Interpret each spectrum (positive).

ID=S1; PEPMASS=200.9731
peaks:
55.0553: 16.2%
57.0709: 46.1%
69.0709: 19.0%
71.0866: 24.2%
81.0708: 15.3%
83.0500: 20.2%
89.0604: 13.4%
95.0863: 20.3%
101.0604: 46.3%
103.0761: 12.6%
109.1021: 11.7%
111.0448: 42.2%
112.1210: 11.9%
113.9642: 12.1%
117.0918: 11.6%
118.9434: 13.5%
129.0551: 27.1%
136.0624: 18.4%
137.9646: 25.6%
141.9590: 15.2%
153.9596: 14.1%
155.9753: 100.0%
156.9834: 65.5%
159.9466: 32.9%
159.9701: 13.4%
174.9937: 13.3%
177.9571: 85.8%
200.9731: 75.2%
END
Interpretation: Mass differences fit CO2 to 156.9834. Retention time: 99 s.

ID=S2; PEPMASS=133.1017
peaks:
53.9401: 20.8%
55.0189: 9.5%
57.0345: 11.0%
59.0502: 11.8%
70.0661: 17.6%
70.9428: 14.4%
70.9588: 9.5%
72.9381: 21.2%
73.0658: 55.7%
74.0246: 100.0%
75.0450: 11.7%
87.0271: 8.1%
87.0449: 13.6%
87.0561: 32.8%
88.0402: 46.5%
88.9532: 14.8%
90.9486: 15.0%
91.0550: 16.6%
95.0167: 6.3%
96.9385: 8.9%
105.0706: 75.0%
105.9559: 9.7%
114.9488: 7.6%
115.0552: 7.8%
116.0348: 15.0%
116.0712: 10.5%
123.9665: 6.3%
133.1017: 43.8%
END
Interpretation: Mass differences fit C2H4 to 105.0706, C3H6 to 91.0550. Low-mass fragments fit 105.0706 C8H9+, 91.0550 C7H7+. Retention time: 103 s.

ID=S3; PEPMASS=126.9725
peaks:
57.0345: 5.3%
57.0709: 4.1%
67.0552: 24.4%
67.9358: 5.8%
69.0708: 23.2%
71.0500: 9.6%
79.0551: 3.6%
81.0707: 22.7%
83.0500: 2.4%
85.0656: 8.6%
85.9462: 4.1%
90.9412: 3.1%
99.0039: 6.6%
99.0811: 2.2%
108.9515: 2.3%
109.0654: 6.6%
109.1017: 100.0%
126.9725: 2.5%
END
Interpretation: Unassigned. Retention time: 181 s.

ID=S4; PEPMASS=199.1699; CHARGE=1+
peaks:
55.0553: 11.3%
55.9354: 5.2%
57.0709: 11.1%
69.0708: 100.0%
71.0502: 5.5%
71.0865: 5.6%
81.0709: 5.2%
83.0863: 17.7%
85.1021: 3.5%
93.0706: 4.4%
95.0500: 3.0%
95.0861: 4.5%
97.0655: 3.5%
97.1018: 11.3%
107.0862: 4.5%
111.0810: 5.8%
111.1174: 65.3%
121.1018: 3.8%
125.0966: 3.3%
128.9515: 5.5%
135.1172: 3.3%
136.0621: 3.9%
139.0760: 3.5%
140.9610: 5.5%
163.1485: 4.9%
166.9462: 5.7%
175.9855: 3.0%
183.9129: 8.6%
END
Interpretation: C12H23O2+; most likely C12H22O2 as [M+H]+. No structure assigned. Estimated probability 0.86. Retention time: 187 s.
Peak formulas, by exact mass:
163.1485 = C12H19+
111.1174 = C8H15+
111.0810 = C7H11O+
107.0862 = C8H11+
97.1018 = C7H13+
95.0861 = C7H11+
93.0706 = C7H9+
83.0863 = C6H11+
81.0709 = C6H9+
71.0865 = C5H11+
71.0502 = C4H7O+
69.0708 = C5H9+
57.0709 = C4H9+
55.0553 = C4H7+

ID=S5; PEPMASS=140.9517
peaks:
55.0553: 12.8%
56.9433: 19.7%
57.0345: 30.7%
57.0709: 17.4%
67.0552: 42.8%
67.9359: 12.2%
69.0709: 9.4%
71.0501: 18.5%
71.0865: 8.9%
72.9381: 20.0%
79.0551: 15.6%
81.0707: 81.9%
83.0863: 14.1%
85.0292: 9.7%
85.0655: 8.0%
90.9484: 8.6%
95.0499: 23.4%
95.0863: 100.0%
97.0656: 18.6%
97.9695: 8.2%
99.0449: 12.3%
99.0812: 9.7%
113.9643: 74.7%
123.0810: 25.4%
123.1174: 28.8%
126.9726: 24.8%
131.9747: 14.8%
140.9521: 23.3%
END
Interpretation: Not annotated. Retention time: 218 s.

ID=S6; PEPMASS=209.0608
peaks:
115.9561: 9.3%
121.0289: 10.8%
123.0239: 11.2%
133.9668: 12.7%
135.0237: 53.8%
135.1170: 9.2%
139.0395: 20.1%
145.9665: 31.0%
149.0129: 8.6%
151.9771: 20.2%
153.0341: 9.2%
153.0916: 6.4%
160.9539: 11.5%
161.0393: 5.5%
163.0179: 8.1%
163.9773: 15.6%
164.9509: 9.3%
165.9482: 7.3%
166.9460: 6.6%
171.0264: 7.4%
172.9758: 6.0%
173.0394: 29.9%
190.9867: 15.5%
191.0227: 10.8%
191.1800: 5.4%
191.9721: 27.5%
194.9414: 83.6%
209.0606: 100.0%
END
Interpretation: Mass differences fit 2 H2O to 173.0394. Retention time: 222 s.

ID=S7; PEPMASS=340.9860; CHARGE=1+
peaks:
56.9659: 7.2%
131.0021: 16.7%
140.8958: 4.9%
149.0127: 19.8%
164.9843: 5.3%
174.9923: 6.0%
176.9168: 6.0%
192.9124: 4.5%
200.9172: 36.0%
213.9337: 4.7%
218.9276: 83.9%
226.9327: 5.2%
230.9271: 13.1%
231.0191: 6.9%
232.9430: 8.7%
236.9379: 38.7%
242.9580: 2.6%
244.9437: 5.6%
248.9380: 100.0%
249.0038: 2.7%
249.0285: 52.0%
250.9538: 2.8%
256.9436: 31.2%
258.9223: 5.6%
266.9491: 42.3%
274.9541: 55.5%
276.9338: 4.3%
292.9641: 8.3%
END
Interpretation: Reads as inorganic or metal-containing ion. Estimated probability 0.80. Retention time: 235 s.

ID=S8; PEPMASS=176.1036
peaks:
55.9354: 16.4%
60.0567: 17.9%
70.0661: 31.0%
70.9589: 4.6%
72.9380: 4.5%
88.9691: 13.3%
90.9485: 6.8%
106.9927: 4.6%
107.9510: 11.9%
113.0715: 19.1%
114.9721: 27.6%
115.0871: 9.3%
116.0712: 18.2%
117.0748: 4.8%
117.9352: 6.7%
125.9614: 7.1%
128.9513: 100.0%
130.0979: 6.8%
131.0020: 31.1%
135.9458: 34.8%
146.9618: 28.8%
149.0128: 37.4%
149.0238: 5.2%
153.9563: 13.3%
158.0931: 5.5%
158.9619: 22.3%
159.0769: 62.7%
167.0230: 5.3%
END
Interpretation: Ion formula C6H14N3O3+; adduct and structure open. Much of the strong signal is not assigned to this ion. Retention time: 238 s.

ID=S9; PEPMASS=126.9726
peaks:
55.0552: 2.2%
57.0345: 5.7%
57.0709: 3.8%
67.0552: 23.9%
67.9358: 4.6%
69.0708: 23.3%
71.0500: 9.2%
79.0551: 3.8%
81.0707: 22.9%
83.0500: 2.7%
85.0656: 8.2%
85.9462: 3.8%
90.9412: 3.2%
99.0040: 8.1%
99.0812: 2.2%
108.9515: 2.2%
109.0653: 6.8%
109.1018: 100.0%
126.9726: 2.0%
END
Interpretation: Not annotated. Retention time: 239 s.

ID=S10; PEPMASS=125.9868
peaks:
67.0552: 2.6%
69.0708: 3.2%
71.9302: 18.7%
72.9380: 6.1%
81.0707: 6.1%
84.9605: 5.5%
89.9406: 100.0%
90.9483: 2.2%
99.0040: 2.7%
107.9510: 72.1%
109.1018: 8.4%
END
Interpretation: Reads as inorganic or metal-containing ion. Estimated probability 0.80. Retention time: 336 s.

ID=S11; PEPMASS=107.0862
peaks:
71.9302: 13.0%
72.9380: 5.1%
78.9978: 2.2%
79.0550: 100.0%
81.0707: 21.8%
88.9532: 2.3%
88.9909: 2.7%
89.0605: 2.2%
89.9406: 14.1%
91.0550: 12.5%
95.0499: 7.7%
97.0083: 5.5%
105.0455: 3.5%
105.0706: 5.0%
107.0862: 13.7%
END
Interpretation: Tentative composition C8H11+. Estimated probability 0.82. Retention time: 386 s.
Peak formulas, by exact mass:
107.0862 = C8H11+ (precursor)
91.0550 = C7H7+
81.0707 = C6H9+
79.0550 = C6H7+

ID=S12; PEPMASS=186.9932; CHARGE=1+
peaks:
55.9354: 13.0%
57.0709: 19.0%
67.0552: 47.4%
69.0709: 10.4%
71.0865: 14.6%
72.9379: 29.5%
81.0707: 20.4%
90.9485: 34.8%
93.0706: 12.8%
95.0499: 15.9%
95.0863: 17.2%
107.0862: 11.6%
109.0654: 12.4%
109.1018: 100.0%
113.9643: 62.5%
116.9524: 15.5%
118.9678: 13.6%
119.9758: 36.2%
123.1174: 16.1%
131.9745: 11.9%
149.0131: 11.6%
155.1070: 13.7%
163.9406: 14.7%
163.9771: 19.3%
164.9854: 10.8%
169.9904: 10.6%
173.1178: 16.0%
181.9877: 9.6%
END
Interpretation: Reads as iron adduct ion (FeC5H9NO3+). Estimated probability 0.87. Retention time: 426 s.

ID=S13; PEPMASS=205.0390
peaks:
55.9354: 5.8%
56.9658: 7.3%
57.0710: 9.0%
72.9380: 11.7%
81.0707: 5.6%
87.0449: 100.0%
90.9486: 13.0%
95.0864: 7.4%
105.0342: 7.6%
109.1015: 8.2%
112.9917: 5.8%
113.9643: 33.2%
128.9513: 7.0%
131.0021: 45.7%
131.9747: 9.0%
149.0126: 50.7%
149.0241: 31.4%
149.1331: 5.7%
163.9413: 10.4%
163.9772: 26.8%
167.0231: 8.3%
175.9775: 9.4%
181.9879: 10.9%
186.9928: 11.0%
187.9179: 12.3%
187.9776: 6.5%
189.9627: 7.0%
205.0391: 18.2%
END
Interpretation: Low-mass fragments fit 87.0449 C4H7O2+. Retention time: 427 s.

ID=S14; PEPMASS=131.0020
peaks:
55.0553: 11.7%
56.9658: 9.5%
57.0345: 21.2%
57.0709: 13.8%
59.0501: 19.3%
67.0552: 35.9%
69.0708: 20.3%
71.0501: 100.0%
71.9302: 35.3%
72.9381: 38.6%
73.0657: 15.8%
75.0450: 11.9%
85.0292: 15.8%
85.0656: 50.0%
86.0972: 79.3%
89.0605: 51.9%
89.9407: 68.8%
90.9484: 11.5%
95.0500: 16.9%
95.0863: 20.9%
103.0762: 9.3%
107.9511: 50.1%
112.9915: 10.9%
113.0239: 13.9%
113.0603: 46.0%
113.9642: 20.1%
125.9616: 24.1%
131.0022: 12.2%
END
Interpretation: Mass differences fit H2O to 112.9915. Retention time: 427 s.

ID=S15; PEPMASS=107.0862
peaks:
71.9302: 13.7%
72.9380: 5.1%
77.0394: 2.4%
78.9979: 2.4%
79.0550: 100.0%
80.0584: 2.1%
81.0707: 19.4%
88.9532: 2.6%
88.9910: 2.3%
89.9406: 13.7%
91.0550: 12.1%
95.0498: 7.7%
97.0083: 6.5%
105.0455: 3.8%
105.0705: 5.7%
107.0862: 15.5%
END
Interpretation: Tentative composition C8H11+. Estimated probability 0.82. Retention time: 439 s.
Peak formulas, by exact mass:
107.0862 = C8H11+ (precursor)
91.0550 = C7H7+
81.0707 = C6H9+
79.0550 = C6H7+

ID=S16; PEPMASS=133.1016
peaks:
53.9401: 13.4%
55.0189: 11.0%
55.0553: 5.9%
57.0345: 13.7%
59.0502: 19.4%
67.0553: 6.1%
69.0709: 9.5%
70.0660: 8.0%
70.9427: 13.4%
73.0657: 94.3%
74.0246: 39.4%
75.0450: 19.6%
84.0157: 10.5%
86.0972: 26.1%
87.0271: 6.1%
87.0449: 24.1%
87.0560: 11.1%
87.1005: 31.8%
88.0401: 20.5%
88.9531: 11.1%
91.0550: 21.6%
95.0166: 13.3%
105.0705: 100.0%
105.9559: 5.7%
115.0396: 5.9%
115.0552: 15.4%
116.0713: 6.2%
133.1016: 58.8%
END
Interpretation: Mass differences fit C2H4 to 105.0705, C3H6 to 91.0550. Low-mass fragments fit 105.0705 C8H9+, 91.0550 C7H7+, 69.0709 C5H9+, 67.0553 C5H7+. Retention time: 443 s.

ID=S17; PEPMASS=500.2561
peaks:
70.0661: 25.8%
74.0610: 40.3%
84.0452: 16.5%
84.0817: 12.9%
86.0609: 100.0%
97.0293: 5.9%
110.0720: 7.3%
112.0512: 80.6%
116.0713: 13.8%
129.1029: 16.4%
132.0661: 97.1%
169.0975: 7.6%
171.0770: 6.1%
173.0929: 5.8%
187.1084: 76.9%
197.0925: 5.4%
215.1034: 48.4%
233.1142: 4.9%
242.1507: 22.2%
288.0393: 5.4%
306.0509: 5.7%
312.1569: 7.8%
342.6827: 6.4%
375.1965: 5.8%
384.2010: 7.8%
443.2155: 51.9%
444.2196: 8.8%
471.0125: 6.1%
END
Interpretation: Tentative formulas, best first: C30H34N3O4+, score 0.30. Low-mass fragments fit 173.0929 C7H13N2O3+, 171.0770 C7H11N2O3+, 132.0661 C5H10NO3+, 129.1029 C6H13N2O+, 116.0713 C5H10NO2+, 112.0512 C4H6N3O+, 110.0720 C5H8N3+, 97.0293 C5H5O2+, 86.0609 C4H8NO+, 84.0817 C5H10N+, 84.0452 C4H6NO+, 74.0610 C3H8NO+, 70.0661 C4H8N+. Retention time: 459 s.

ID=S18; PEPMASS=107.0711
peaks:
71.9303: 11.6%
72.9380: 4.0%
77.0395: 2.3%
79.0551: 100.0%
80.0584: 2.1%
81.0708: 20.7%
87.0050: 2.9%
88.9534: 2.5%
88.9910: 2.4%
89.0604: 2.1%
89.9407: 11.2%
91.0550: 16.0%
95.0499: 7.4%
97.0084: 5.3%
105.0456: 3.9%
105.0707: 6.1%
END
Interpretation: No annotation. Retention time: 464 s.

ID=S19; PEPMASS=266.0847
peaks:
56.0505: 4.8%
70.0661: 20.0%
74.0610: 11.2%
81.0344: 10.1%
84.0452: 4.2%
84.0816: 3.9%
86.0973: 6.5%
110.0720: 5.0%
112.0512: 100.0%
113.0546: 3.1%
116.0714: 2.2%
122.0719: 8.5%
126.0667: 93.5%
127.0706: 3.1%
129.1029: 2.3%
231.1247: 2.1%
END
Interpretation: Low-mass fragments fit 126.0667 C5H8N3O+, 112.0512 C4H6N3O+, 86.0973 C5H12N+, 81.0344 C5H5O+, 74.0610 C3H8NO+, 70.0661 C4H8N+. Retention time: 471 s.

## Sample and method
Source given for the study: C57BL/6
Instrument: Q-Exactive
Study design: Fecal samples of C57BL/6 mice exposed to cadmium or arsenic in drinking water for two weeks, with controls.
Method: nanoLC Q-Exactive positive DDA
Data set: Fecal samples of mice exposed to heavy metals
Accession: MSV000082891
